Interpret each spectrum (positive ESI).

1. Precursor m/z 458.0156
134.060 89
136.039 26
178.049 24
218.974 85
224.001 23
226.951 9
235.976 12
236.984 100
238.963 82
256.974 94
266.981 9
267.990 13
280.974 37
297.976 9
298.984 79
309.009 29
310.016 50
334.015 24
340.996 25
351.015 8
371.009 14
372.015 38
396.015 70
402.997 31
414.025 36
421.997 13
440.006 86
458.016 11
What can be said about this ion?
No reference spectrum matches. No formula scored well. Precursor loses H2O to 440.006, C3H2O3 to 372.015. Retention time: 92 s.

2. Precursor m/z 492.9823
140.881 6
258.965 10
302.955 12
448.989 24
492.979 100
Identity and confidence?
Reads as inorganic or metal-containing ion. Retention time: 102 s.

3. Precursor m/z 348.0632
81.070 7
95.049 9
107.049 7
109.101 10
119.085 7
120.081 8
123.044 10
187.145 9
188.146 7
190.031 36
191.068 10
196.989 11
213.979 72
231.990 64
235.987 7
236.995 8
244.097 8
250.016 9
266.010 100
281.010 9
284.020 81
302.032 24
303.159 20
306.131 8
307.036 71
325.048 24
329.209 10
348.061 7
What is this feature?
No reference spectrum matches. No formula scored well. Fragments with one fitting formula: 123.044 C7H7O2+, 120.081 C8H10N+, 119.085 C9H11+, 109.101 C8H13+, 107.049 C7H7O+, 95.049 C6H7O+, 81.070 C6H9+. Retention time: 170 s.

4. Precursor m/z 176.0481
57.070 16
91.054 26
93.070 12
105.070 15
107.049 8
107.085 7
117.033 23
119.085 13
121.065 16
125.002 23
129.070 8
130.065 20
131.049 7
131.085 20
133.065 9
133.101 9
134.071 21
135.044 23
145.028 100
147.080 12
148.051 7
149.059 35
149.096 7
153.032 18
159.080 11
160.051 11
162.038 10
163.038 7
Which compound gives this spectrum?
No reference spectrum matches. No formula scored well. Fragments with one fitting formula: 107.049 C7H7O+, 93.070 C7H9+, 57.070 C4H9+. Retention time: 180 s.

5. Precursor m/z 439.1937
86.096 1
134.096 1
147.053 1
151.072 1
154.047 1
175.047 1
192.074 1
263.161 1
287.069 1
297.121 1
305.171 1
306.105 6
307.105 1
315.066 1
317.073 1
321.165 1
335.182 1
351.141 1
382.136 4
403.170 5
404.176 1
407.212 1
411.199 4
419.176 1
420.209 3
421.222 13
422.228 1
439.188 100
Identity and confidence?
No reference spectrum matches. No formula scored well. Precursor loses CO to 411.199. Fragments with one fitting formula: 134.096 C9H12N+, 86.096 C5H12N+. Retention time: 205 s.

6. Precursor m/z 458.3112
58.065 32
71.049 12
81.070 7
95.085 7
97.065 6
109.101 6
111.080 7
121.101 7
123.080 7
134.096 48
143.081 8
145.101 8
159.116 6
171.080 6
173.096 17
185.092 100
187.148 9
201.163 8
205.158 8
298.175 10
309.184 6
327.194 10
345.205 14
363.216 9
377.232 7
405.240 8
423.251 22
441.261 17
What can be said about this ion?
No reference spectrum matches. Candidate ion formulas, none certain: C25H40N5O3+ (score 0.25, explains 81%). Fragments with one fitting formula: 159.116 C12H15+, 145.101 C11H13+, 143.081 C6H11N2O2+, 134.096 C9H12N+, 123.080 C8H11O+, 111.080 C7H11O+, 109.101 C8H13+, 97.065 C6H9O+, 95.085 C7H11+, 81.070 C6H9+, 71.049 C4H7O+, 58.065 C3H8N+. Retention time: 261 s.

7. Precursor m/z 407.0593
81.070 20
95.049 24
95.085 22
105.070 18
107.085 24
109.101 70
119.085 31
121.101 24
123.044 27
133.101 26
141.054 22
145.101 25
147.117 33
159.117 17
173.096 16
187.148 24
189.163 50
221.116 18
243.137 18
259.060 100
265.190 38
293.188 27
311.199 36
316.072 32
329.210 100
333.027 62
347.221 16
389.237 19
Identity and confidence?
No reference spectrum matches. No formula scored well. Fragments with one fitting formula: 159.117 C12H15+, 147.117 C11H15+, 145.101 C11H13+, 141.054 C7H9O3+, 133.101 C10H13+, 123.044 C7H7O2+, 119.085 C9H11+, 109.101 C8H13+, 107.085 C8H11+, 105.070 C8H9+, 95.085 C7H11+, 95.049 C6H7O+, 81.070 C6H9+. Retention time: 269 s.

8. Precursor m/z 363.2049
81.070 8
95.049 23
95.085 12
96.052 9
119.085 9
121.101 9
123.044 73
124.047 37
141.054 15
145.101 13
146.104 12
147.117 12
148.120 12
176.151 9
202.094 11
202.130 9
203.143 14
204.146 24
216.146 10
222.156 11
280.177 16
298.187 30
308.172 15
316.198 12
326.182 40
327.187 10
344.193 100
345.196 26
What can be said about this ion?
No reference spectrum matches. No formula scored well. Fragments with one fitting formula: 147.117 C11H15+, 145.101 C11H13+, 141.054 C7H9O3+, 123.044 C7H7O2+, 119.085 C9H11+, 95.085 C7H11+, 95.049 C6H7O+, 81.070 C6H9+. Retention time: 320 s.

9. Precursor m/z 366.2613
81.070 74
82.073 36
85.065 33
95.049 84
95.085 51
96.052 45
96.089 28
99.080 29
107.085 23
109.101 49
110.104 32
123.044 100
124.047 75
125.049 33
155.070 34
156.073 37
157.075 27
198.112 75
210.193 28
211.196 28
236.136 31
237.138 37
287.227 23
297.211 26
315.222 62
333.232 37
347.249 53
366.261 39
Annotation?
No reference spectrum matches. No formula scored well. Fragments with one fitting formula: 155.070 C8H11O3+, 123.044 C7H7O2+, 109.101 C8H13+, 107.085 C8H11+, 99.080 C6H11O+, 95.085 C7H11+, 95.049 C6H7O+, 85.065 C5H9O+, 81.070 C6H9+. Retention time: 352 s.

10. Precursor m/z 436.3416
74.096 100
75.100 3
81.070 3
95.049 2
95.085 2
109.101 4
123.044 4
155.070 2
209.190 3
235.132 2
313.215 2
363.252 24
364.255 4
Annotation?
Likely formula C26H45NO4 ([M+H]+, ion C26H46NO4+). Retention time: 353 s.
Fragment ions: 74.096 C4H12N+; 109.101 C8H13+; 363.252 C22H35O4+ (C4H11N lost)

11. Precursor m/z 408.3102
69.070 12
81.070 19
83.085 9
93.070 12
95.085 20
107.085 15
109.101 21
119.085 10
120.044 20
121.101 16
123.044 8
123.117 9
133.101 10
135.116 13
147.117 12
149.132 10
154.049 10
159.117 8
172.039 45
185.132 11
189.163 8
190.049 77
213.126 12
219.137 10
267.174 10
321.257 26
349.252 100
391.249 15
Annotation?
Ion formula probably C24H42NO4+. Retention time: 379 s.

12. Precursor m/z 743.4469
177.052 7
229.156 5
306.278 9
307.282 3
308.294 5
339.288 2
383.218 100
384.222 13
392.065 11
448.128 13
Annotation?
Ion formula probably C44H64NaO8+. Retention time: 393 s.
Fragment ions: 177.052 C8H10NaO3+; 229.156 C14H22NaO+; 383.218 C22H32NaO4+

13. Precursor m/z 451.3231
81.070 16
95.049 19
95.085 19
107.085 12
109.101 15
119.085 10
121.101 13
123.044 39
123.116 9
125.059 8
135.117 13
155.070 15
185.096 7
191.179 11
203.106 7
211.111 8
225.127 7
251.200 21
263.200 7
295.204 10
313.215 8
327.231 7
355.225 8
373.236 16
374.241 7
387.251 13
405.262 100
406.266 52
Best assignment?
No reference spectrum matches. No formula scored well. Precursor loses C2H7N to 406.266. Fragments with one fitting formula: 155.070 C8H11O3+, 135.117 C10H15+, 125.059 C7H9O2+, 123.116 C9H15+, 123.044 C7H7O2+, 119.085 C9H11+, 109.101 C8H13+, 107.085 C8H11+, 95.085 C7H11+, 95.049 C6H7O+, 81.070 C6H9+. Retention time: 415 s.

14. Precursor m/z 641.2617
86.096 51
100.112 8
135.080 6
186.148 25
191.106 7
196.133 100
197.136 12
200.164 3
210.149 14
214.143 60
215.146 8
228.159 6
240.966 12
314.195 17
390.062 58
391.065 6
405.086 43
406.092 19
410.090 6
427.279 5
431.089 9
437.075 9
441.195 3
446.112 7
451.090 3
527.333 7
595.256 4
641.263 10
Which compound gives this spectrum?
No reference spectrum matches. Candidate ion formulas, none certain: C32H41N4O8S+ (score 0.10, explains 93%). Fragments with one fitting formula: 135.080 C9H11O+, 100.112 C6H14N+, 86.096 C5H12N+. Commonly read as 86.096 (leucine or isoleucine immonium), though other structures fit. Retention time: 444 s.

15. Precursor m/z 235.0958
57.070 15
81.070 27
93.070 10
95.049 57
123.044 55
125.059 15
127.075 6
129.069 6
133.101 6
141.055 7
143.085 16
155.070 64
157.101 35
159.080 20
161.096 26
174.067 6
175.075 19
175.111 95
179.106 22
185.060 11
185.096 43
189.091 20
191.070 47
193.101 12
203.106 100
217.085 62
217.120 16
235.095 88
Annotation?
Ion formula C13H15O4+; adduct and structure open. Retention time: 446 s.
Fragment ions: 57.070 C4H9+; 81.070 C6H9+; 93.070 C7H9+; 95.049 C6H7O+; 123.044 C7H7O2+; 125.059 C7H9O2+; 127.075 C7H11O2+; 129.069 C10H9+; 133.101 C10H13+; 141.055 C7H9O3+ (C6H6O lost); 143.085 C11H11+ (C2H4O4 lost); 155.070 C8H11O3+ (C5H4O lost); 157.101 C12H13+ (CH2O4 lost); 159.080 C11H11O+ (C2H4O3 lost); 161.096 C11H13O+ (C2H2O3 lost); 175.075 C11H11O2+ (C2H4O2 lost); 179.106 C11H15O2+ (C2O2 lost); 185.060 C12H9O2+ (CH6O2 lost); 189.091 C12H13O2+ (CH2O2 lost); 191.070 C11H11O3+ (C2H4O lost); 217.085 C13H13O3+ (H2O lost); 235.095 precursor

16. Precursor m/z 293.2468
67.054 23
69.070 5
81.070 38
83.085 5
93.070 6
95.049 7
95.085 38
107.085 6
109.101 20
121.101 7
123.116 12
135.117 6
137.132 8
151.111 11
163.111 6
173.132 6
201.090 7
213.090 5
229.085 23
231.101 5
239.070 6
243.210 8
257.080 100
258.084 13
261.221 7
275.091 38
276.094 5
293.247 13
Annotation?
Ion formula C19H33O2+; adduct and structure open. Retention time: 451 s.

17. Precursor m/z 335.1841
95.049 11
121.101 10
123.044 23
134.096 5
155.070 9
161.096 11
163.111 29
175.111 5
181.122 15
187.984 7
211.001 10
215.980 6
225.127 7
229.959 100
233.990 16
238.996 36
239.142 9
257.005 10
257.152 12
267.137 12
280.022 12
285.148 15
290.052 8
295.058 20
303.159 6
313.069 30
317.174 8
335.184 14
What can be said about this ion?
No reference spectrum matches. No formula scored well. Fragments with one fitting formula: 163.111 C11H15O+, 155.070 C8H11O3+, 134.096 C9H12N+, 123.044 C7H7O2+, 95.049 C6H7O+. Retention time: 627 s.

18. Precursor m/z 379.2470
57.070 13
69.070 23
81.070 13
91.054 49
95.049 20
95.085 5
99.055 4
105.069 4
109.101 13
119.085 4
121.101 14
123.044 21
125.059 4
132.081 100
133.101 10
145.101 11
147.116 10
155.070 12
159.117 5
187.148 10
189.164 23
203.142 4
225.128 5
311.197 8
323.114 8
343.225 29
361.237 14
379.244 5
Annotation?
Likely formula C22H34O5 ([M+H]+, ion C22H35O5+). Retention time: 701 s.
Fragment ions: 57.070 C4H9+; 69.070 C5H9+; 81.070 C6H9+; 91.054 C7H7+; 95.049 C6H7O+; 95.085 C7H11+; 105.069 C8H9+; 109.101 C8H13+; 119.085 C9H11+; 123.044 C7H7O2+; 125.059 C7H9O2+; 133.101 C10H13+; 145.101 C11H13+; 147.116 C11H15+; 155.070 C8H11O3+; 159.117 C12H15+; 187.148 C14H19+; 189.164 C14H21+; 203.142 C14H19O+; 343.225 C22H31O3+ (2 H2O lost); 361.237 C22H33O4+ (H2O lost); 379.244 precursor

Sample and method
Organism: Alternaria
Mass spectrometer: Q Exactive
Time: 3 weeks
Method: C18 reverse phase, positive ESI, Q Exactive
Extract: ethyl acetate
Material: fungal culture extract
Title: Chemical and Genetic Fungal Diversity
Repository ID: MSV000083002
